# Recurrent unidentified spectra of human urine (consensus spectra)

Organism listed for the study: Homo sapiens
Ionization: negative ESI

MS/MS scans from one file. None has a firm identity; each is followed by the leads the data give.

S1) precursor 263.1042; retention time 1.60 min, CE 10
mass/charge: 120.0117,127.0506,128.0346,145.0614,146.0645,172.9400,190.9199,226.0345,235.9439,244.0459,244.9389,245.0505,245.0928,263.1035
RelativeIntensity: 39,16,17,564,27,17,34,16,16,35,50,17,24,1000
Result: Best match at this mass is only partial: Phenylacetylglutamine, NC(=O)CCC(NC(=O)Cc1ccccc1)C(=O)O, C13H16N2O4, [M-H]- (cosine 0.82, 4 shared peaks). Tentative formulas, best first: C13H15N2O4- 0.90. The first would be C13H16N2O4 as [M-H]-. If C13H15N2O4-: assigned ions: 245.0928 C13H13N2O3-, 145.0614 C5H9N2O3-.

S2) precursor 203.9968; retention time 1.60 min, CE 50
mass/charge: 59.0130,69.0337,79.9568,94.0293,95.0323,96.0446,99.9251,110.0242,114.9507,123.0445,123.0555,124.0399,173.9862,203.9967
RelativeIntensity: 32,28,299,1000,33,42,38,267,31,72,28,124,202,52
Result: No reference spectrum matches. Tentative formulas, best first: C6H6NO5S- 0.86. The first would be C6H7NO5S as [M-H]-. If C6H6NO5S-: fragments: 173.9862 C5H4NO4S-, 124.0399 C6H6NO2-, 110.0242 C5H4NO2-, 96.0446 C5H6NO-, 94.0293 C5H4NO-. Mass differences fit CH2O to 173.9862, SO3 to 124.0399.

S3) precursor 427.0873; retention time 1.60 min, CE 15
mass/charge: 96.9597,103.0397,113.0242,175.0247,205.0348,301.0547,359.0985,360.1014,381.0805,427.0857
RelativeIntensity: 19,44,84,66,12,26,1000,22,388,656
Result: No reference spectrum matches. Tentative formulas, best first: C18H19O12- 0.70; C22H19O7S- 0.25. If C18H19O12-: main product ions: 381.0805 C17H17O10-, 175.0247 C6H7O6-, 113.0242 C5H5O3-, 103.0397 C4H7O3-. Mass differences fit CH2O2 to 381.0805.

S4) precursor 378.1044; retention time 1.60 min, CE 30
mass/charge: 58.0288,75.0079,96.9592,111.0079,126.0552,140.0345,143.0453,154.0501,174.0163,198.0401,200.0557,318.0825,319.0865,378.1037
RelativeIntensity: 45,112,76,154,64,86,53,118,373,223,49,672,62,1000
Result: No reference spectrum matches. Tentative formulas, best first: C18H20NO6S- 0.26. Mass differences fit C2H4O2 to 318.0825, C6H12O6 to 198.0401. Low-mass fragments fit 143.0453 C5H7N2O3-, 75.0079 C2H3O3-, 58.0288 C2H4NO-.

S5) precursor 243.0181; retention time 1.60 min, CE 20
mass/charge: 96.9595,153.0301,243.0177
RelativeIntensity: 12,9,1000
annotation: HO4S- loss of C6H10O4,-,C6H11O8S- (precursor)
Result: Likely formula C6H12O8S ([M-H]-, ion C6H11O8S-). This scan alone may not settle the call. Estimated probability 0.89.

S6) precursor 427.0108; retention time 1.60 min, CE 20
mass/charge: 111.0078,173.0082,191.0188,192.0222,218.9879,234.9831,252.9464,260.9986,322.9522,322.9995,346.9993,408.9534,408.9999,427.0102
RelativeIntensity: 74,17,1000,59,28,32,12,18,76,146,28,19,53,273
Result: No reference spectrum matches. Tentative formulas, best first: C17H13Cl2N2O7- 0.21.

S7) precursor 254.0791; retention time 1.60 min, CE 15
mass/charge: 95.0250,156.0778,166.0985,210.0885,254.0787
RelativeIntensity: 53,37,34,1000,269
annotation: C4H3N2O- loss of C6H9NO4,-,-,C9H12N3O3- loss of CO2,C10H12N3O5- (precursor)
Result: Likely formula C10H13N3O5 ([M-H]-, ion C10H12N3O5-). Class: Carboxylic acids and derivatives. Estimated probability 0.84.

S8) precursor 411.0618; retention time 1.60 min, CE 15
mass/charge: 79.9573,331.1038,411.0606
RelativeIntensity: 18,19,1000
annotation: -,C14H19O9- loss of SO3,C14H19O12S- (precursor)
Result: Ion formula C14H19O12S-; adduct and structure open. Class: Organooxygen compounds. This scan alone may not settle the call. Estimated probability 0.97.
